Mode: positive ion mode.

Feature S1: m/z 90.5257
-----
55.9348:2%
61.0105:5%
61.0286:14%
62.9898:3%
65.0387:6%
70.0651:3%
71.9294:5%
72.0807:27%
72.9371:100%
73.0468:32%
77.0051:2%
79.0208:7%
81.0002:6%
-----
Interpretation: Unknown. RT 3.9 min.

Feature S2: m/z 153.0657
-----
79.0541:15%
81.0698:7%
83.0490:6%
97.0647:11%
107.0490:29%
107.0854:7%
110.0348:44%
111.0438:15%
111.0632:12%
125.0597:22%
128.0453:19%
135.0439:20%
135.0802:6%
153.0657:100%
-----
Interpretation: C7H9N2O2+; most likely C7H8N2O2 as [M+H]+. No structure assigned. RT 3.9 min.

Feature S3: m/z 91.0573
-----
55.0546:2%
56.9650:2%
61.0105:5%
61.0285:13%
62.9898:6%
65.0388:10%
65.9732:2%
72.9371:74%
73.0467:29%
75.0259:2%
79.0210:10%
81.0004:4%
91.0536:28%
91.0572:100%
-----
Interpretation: Mass differences fit H2O to 73.0467. RT 4.2 min.

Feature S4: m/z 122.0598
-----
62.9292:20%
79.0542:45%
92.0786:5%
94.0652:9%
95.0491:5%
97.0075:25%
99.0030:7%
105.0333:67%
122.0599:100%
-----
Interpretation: Tentatively Benzamide, NC(=O)c1ccccc1 or a related isomer (C7H7NO, [M+H]+). Class: Benzene and substituted derivatives. RT 4.2 min.
Peak assignments: 122.0599 = precursor; 105.0333 = C7H5O+; 95.0491 = C6H7O+; 94.0652 = C6H8N+; 79.0542 = C6H7+
Structure candidates for C7H7NO [M+H]+, most likely first: Benzamide, NC(=O)c1ccccc1, p=0.34; 4-azatricyclo[3.3.0.02,8]oct-6-en-3-one, O=C1NC2C=CC3C1C23, p=0.17; 2-azabicyclo[2.2.2]octa-5,7-dien-3-one, O=C1NC2C=CC1C=C2, p=0.07; 5-isocyanatocyclohexa-1,3-diene, O=C=NC1C=CC=CC1, p=0.03; none of these, p=0.39

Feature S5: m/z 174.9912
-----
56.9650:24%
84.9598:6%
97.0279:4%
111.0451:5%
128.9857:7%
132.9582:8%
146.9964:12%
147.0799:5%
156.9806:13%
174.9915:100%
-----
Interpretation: Reads as inorganic or metal-containing ion. RT 4.0 min.

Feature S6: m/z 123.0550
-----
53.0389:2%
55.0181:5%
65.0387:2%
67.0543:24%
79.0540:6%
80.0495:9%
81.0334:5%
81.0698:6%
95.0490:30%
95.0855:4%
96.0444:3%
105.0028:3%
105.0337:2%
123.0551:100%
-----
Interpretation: Composition C6H7N2O+; not identified further. RT 4.3 min.

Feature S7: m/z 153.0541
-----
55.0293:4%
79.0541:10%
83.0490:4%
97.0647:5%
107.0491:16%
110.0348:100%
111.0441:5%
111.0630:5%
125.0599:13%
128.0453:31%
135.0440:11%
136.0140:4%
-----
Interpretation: Composition C8H9O3+; not identified further. RT 3.8 min.

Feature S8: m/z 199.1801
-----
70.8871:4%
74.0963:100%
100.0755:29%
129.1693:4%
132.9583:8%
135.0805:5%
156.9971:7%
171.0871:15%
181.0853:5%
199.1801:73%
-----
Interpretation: C11H23N2O+; most likely C11H22N2O as [M+H]+. No structure assigned. Class: Organic carbonic acids and derivatives. A better scan would help confirm this. RT 3.8 min.
Peak assignments: 199.1801 = precursor; 100.0755 = C5H10NO+; 74.0963 = C4H12N+
Structure candidates for C11H22N2O [M+H]+, most likely first: 3-cyclohexyl-1,1-diethylurea, CCN(CC)C(=O)NC1CCCCC1, p=0.18; none of these, p=0.82

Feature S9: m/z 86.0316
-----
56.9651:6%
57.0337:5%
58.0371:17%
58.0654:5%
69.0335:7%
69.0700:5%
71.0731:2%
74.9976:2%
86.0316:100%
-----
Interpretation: Composition C4H5O2+; not identified further. The selected precursor is its M+1 isotope peak. RT 3.6 min.

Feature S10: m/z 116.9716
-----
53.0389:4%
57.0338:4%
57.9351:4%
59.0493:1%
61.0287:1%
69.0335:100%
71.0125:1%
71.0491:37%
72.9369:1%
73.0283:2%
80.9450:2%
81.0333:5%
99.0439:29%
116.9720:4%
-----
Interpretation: Not annotated. RT 4.3 min.

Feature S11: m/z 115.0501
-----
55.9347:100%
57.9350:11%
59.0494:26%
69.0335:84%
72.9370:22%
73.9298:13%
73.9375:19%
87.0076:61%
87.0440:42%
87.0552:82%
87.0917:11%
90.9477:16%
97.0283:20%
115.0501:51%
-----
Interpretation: C4H7N2O2+; most likely C4H6N2O2 as [M+H]+. No structure assigned. RT 3.9 min.

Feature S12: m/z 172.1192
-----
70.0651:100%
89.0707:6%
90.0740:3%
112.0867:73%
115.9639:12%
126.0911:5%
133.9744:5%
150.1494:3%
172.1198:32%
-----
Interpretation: C6H14N5O+; most likely C6H13N5O as [M+H]+. No structure assigned. RT 4.1 min.
Peak assignments: 172.1198 = precursor; 112.0867 = C5H10N3+; 89.0707 = C3H9N2O+; 70.0651 = C4H8N+

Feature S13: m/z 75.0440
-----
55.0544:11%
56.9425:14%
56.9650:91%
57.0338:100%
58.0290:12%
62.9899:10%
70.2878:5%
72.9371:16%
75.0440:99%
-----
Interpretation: C3H7O2+; most likely C3H6O2 as [M+H]+. No structure assigned. RT 4.3 min.

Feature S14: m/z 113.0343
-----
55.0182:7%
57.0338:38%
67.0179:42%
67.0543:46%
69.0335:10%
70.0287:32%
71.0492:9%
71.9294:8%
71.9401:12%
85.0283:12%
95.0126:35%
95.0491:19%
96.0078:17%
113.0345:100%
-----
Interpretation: [M+H]+ of C4H4N2O2, probably Uracil, O=c1cc[nH]c(=O)[nH]1. RT 4.3 min.

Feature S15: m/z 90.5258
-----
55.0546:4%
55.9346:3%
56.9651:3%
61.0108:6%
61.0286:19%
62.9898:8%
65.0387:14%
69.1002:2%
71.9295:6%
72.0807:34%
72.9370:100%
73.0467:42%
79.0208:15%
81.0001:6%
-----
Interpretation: Not annotated. RT 4.3 min.

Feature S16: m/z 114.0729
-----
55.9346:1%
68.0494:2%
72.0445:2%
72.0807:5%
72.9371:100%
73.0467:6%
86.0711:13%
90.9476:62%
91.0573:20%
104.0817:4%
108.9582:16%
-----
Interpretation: No confident match or formula. RT 4.0 min.

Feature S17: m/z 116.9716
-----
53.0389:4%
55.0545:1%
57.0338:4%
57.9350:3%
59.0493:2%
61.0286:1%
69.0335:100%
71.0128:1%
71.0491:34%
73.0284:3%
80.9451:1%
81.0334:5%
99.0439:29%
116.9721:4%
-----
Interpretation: No annotation. RT 3.7 min.

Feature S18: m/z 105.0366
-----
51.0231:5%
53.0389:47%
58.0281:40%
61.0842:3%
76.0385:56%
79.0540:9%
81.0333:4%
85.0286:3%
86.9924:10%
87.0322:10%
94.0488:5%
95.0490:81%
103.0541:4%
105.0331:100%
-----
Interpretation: Not annotated. RT 4.0 min.

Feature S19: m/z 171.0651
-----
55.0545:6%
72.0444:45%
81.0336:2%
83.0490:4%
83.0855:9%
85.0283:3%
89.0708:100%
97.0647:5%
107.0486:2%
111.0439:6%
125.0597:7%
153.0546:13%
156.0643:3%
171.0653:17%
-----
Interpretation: C8H11O4+; most likely C8H10O4 as [M+H]+. No structure assigned. RT 3.9 min.

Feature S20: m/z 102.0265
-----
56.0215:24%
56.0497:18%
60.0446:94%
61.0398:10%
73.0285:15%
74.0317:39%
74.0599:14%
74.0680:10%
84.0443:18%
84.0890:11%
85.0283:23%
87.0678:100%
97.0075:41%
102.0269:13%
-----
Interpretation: Composition C4H5O3+; not identified further. The selected precursor is its M+1 isotope peak. RT 4.0 min.

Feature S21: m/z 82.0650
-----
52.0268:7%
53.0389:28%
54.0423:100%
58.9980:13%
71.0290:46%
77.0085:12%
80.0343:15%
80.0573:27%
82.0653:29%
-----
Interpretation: Tentative composition C5H8N+. RT 4.0 min.

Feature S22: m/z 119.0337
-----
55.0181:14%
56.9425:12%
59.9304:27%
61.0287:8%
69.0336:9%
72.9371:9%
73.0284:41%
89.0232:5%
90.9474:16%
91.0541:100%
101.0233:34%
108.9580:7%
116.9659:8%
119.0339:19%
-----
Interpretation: C4H7O4+; most likely C4H6O4 as [M+H]+. No structure assigned. RT 4.0 min.

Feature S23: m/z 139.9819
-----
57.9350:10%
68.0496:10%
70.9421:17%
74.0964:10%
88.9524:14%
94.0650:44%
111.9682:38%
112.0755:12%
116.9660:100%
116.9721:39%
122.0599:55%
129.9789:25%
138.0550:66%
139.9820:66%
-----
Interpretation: Reads as inorganic or metal-containing ion. A better scan would help confirm this. RT 4.3 min.

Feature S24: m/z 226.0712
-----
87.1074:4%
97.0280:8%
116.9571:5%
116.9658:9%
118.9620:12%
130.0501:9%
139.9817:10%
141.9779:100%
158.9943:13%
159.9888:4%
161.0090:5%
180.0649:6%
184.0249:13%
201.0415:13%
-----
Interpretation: Composition C10H12NO5+; not identified further. A better scan would help confirm this. RT 4.3 min.
Peak assignments: 180.0649 = C9H10NO3+; 141.9779 = C4NO5+; 130.0501 = C5H8NO3+; 97.0280 = C5H5O2+

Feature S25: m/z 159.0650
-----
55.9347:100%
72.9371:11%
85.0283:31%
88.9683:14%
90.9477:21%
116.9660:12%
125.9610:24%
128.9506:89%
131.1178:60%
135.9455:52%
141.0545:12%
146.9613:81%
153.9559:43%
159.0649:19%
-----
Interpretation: Tentative composition C7H11O4+. A better scan would help confirm this. Much of the strong signal is not assigned to this ion. RT 4.0 min.

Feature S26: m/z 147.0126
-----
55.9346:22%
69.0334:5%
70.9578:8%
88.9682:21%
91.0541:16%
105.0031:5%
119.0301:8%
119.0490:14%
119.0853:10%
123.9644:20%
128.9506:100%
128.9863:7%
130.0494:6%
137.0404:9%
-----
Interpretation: Reads as inorganic or metal-containing ion. RT 4.1 min.

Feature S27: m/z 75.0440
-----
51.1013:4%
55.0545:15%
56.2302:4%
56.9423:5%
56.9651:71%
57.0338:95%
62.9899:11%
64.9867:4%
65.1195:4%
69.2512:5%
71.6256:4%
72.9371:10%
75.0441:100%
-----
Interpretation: C3H7O2+; most likely C3H6O2 as [M+H]+. No structure assigned. RT 4.2 min.

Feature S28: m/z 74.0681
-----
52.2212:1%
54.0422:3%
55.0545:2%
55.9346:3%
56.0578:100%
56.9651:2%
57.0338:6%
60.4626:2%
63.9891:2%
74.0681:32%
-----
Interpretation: Composition C4H9O+; not identified further. The selected precursor is its M+1 isotope peak. RT 4.1 min.

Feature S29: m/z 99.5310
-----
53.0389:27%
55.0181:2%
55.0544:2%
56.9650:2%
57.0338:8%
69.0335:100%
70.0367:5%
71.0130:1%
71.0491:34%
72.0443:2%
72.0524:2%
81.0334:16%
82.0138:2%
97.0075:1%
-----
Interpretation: Unassigned. RT 3.6 min.

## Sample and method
Organism: Homo sapiens
Material: breast milk
Method: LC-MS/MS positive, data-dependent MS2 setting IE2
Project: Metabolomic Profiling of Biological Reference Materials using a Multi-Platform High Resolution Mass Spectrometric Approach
Tags: Metabolomics, Biofluid
